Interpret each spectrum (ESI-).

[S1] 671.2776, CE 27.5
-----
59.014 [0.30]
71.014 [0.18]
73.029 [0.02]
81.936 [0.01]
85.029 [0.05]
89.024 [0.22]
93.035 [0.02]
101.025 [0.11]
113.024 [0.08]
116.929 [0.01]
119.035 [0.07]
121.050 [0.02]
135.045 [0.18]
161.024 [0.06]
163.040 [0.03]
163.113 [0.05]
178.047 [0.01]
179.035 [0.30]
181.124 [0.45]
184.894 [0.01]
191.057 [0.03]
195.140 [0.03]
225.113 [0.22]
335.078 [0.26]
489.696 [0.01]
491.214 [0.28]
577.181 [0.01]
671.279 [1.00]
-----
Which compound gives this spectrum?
Precursor loses C6H12O6 to 491.214. Tentative formulas, best first: C28H47O18- (score 0.73, explains 98%); C39H44O8P- (score 0.19, explains 98%). Assuming C28H47O18-: fragment formulas: 491.214 C22H35O12-, 181.124 C11H17O2-, 179.035 C9H7O4-, 59.014 C2H3O2-.

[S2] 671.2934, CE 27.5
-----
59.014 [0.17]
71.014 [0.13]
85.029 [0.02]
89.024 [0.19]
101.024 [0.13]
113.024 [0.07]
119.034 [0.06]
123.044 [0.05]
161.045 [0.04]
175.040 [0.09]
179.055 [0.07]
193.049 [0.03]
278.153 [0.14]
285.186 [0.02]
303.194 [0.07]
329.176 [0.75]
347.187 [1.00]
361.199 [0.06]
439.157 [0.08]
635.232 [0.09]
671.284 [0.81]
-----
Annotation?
Precursor loses C12H20O10 to 347.187. Small ions: 113.024 C5H5O3-, 101.024 C4H5O3-, 89.024 C3H5O3-, 71.014 C3H3O2-, 59.014 C2H3O2-.

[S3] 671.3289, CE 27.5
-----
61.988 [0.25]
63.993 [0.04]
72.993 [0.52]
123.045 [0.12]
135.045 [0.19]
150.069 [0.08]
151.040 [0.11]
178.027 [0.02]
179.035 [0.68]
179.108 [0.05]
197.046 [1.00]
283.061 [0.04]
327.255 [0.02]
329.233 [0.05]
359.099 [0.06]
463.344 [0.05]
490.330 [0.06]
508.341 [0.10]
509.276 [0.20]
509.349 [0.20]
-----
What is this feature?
Precursor loses C6H10O5 to 509.276. Fragment formulas: 197.046 C9H9O5-, 179.035 C9H7O4-. Best ion formula, uncertain: C33H51O14-. (p = 0.51).

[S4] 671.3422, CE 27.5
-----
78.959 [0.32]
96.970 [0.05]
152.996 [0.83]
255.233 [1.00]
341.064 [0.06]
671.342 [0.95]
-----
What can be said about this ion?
Tentative formulas, best first: C30H56O14P- (score 0.74, explains 94%). If right, neutral C30H57O14P, [M-H]-. Assuming C30H56O14P-: main product ions: 255.233 C16H31O2-, 152.996 C3H6O5P-, 78.959 O3P-.

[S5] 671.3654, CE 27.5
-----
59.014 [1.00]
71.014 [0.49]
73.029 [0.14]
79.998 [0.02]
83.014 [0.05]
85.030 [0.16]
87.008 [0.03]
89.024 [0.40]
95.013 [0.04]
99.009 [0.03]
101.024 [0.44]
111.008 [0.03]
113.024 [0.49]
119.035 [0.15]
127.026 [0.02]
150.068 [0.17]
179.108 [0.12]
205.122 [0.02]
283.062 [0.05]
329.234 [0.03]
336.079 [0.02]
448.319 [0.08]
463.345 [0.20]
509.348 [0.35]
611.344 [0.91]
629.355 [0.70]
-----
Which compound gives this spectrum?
Precursor loses C2H2O to 629.355, C2H4O2 to 611.344. Assigned ions: 629.355 C32H53O12-, 611.344 C32H51O11-, 113.024 C5H5O3-, 101.024 C4H5O3-, 71.014 C3H3O2-, 59.014 C2H3O2-. Best ion formula, uncertain: C34H55O13-. (p = 0.88).

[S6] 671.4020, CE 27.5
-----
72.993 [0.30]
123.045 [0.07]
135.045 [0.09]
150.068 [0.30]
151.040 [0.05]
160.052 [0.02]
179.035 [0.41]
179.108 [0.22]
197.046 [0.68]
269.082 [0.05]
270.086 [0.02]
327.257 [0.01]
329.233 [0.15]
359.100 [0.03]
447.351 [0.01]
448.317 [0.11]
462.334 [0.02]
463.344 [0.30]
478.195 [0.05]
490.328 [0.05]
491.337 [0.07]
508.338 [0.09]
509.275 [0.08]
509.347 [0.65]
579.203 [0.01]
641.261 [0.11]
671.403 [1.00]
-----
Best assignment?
Precursor loses C6H12O6 to 491.337. Small ions: 123.045 C7H7O2-, 72.993 C2HO3-.

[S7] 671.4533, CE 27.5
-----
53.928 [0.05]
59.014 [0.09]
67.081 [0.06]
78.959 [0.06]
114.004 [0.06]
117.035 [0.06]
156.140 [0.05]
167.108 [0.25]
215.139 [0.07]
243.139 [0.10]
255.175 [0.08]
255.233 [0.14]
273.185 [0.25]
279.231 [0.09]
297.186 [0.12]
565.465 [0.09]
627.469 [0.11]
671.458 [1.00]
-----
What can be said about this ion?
Small ions: 156.140 C9H18NO-, 59.014 C2H3O2-.

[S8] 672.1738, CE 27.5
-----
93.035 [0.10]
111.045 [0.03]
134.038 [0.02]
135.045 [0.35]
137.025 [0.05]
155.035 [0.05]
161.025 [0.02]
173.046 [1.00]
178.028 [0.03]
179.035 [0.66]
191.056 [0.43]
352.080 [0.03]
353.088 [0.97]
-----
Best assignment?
Small ions: 155.035 C7H7O4-, 93.035 C6H5O-. Tentative formulas, best first: C35H30NO13- (score 0.26, explains 98%).

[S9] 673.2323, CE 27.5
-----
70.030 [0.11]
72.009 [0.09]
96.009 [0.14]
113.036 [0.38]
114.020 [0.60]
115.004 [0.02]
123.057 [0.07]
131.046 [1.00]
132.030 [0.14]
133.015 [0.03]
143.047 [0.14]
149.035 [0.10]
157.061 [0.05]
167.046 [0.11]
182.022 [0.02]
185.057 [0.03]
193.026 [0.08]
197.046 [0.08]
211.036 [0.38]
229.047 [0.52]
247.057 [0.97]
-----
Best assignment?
Small ions: 157.061 C6H9N2O3-, 143.047 C5H7N2O3-, 123.057 C6H7N2O-, 114.020 C4H4NO3-, 113.036 C4H5N2O2-, 96.009 C4H2NO2-, 72.009 C2H2NO2-, 70.030 C3H4NO-. Tentative formulas, best first: C25H41N2O19- (score 0.49, explains 100%).

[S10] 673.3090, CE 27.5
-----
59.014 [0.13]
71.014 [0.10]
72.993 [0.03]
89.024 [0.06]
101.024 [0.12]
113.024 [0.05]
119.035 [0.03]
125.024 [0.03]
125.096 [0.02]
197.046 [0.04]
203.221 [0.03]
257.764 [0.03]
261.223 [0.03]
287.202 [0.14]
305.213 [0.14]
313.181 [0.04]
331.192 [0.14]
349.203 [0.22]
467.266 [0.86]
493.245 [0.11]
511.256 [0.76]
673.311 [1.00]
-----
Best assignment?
Precursor loses C6H10O5 to 511.256, C6H12O6 to 493.245, C12H20O10 to 349.203. Main product ions: 511.256 C26H39O10-, 467.266 C25H39O8-, 349.203 C20H29O5-, 287.202 C19H27O2-. C32H49O15-; most likely C32H50O15 as [M-H]-. No structure assigned. (p = 0.72).

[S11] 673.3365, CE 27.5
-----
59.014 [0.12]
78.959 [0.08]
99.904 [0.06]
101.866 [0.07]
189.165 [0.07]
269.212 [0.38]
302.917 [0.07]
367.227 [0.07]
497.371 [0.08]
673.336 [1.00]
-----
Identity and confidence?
Peaks explained: 269.212 C16H29O3-, 78.959 O3P-, 59.014 C2H3O2-. Best ion formula, uncertain: C33H54O12P-. (p = 0.52).

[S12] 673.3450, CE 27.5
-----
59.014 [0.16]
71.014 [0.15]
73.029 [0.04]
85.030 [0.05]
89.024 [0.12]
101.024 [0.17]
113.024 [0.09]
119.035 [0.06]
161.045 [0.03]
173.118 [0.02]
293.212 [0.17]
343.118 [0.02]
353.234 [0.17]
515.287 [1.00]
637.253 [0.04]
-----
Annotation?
Peaks explained: 515.287 C26H43O10-, 353.234 C20H33O5-, 293.212 C18H29O3-, 101.024 C4H5O3-. Best ion formula, uncertain: C33H53O14-. (p = 0.58).

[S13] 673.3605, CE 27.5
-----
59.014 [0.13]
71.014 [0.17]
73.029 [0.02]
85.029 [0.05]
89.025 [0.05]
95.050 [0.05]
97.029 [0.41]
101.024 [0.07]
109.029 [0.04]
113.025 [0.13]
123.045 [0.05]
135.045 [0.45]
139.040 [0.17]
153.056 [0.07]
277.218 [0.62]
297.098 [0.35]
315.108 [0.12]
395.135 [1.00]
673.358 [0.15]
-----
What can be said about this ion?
Tentative formulas, best first: C37H53O11- (score 0.76, explains 97%). If right, neutral C37H54O11, [M-H]-. Assuming C37H53O11-: peaks explained: 395.135 C19H23O9-, 277.218 C18H29O2-, 135.045 C8H7O2-, 97.029 C5H5O2-.

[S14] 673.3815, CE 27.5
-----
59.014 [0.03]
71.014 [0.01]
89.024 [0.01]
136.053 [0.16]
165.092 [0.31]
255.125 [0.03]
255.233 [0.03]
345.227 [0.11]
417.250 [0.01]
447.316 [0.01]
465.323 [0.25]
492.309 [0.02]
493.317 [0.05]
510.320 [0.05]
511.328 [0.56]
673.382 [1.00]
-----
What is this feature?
Precursor loses C6H10O5 to 511.328. Fragment formulas: 511.328 C28H47O8-, 165.092 C10H13O2-. Best ion formula, uncertain: C34H57O13-. (p = 0.56).

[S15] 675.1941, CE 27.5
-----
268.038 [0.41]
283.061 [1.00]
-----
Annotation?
C32H35O16-; most likely C32H36O16 as [M-H]-. No structure assigned. (p = 0.84).
Ranked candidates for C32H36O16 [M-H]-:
COc1ccc(-c2cc(=O)c3c(O)cc(OC4OC(COC5OC(C)C(OC(C)=O)C(OC(C)=O)C5O)C(O)C(O)C4O)cc3o2)cc1, p=8%
COc1ccc(-c2cc(=O)c3c(O)cc(OC4OC(COC5OC(C)C(O)C(OC(C)=O)C5OC(C)=O)C(O)C(O)C4O)cc3o2)cc1, p=6%
COc1ccc(-c2cc(=O)c3c(O)cc(OC4OC(COC5OC(C)C(OC(C)=O)C(O)C5OC(C)=O)C(O)C(O)C4O)cc3o2)cc1, p=4%
something else, p=82%

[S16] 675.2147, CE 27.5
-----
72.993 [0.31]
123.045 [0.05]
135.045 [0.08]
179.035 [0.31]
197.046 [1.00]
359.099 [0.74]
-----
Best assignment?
Assigned ions: 359.099 C15H19O10-, 197.046 C9H9O5-, 179.035 C9H7O4-, 135.045 C8H7O2-, 123.045 C7H7O2-, 72.993 C2HO3-. Best ion formula, uncertain: C29H39O18-. (p = 0.61).

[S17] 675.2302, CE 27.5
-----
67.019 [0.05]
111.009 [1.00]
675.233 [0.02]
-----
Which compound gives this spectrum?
Assigned ions: 111.009 C5H3O3-, 67.019 C4H3O-. C33H39O15-; most likely C33H40O15 as [M-H]-. No structure assigned. (p = 0.79).

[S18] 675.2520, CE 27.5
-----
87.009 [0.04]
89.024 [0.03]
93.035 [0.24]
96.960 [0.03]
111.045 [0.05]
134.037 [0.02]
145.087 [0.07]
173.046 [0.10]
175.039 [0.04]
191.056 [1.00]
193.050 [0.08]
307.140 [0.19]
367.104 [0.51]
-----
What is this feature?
Tentative formulas, best first: C30H43O17- (score 0.75, explains 93%). Assuming C30H43O17-: assigned ions: 367.104 C17H19O9-, 191.056 C7H11O6-, 93.035 C6H5O-.

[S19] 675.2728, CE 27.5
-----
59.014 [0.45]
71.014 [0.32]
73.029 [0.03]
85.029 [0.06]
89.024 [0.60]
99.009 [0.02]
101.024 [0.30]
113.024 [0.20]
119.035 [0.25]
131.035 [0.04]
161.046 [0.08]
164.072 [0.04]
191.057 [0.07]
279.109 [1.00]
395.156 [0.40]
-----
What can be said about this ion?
Small ions: 161.046 C6H9O5-, 113.024 C5H5O3-, 101.024 C4H5O3-, 89.024 C3H5O3-, 85.029 C4H5O2-, 71.014 C3H3O2-, 59.014 C2H3O2-.

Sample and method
Organism listed for the study: Coptis chinensis
MS platform: Q Exactive
Project: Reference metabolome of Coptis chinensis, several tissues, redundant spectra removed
